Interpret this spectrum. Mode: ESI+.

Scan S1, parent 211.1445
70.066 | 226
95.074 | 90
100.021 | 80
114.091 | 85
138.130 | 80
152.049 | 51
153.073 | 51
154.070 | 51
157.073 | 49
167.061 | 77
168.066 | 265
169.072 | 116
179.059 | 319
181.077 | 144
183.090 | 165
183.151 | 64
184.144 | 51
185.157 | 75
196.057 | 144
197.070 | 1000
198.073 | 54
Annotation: Best ion formula, uncertain: C11H19N2O2+. This scan alone may not settle the call. Much of the strong signal is not assigned to this ion. RT = 139 s

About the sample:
Organism or sample type: Pseudomonas aeruginosa
Acquired on: microTOF LC
Preparation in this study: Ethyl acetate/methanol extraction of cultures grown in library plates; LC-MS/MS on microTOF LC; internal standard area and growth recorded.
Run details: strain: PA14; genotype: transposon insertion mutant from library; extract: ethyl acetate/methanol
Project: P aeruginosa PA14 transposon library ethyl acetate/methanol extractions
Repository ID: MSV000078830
